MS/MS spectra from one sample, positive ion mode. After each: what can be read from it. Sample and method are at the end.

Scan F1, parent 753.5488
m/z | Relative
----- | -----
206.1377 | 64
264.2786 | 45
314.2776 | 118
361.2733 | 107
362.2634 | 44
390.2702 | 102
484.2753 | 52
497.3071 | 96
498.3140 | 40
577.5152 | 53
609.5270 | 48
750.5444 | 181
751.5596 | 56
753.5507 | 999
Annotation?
Losses from the precursor: C6H8O6 to 577.5152. Retention time: 12.6 min.

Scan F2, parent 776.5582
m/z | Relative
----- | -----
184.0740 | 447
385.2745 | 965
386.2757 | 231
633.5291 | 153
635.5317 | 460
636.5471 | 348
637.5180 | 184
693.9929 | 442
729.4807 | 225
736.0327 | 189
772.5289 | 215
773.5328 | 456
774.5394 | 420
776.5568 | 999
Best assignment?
Ion formula probably C43H80NNaO7P+. Retention time: 11.8 min.

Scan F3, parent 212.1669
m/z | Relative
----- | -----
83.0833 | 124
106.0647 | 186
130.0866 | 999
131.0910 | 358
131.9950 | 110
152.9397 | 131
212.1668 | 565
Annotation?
No annotation. Retention time: 11.1 min.

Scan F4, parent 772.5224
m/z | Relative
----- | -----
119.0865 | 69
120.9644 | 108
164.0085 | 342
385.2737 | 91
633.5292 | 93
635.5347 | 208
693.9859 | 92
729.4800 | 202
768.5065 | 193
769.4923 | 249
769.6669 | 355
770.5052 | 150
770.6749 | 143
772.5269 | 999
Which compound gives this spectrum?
Fragments with one fitting formula: 119.0865 C9H11+. Retention time: 11.9 min.

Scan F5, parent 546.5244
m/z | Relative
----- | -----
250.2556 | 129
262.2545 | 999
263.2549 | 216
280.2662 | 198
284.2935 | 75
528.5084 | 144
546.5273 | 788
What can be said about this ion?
Likely formula C36H69NO3 ([M+H-H2O]+, ion C36H68NO2+). A better scan would help confirm this. Retention time: 12.2 min.

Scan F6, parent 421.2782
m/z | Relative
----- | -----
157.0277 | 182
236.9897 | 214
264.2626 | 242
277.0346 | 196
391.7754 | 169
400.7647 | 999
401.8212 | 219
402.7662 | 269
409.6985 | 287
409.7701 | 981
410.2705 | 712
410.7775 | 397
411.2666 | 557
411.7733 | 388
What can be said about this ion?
Not annotated. Retention time: 11.2 min.

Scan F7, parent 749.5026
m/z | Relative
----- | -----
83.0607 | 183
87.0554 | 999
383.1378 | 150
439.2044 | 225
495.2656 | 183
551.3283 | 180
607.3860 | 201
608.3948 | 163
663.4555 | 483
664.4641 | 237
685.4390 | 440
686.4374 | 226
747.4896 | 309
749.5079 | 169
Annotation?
Fragments with one fitting formula: 87.0554 C3H7N2O+, 83.0607 C4H7N2+. Retention time: 13.0 min.

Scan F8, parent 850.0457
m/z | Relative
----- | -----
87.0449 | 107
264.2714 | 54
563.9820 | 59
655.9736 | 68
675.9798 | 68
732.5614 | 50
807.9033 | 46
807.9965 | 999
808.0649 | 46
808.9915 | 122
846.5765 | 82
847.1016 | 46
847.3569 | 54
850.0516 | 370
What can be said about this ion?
Losses from the precursor: C3H6 to 807.9965. Fragments with one fitting formula: 87.0449 C4H7O2+. Retention time: 11.5 min.

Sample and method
Species: Mus musculus
Acquired on: Bruker impact HD (Q-TOF)
Preparation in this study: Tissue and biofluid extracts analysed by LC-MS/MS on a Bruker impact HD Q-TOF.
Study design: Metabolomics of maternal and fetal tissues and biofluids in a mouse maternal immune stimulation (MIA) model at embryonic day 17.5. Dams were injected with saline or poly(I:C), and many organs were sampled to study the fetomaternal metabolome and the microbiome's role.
Run details: time: embryonic day 17.5; material: maternal brain; treatment: saline (vehicle control)
Title: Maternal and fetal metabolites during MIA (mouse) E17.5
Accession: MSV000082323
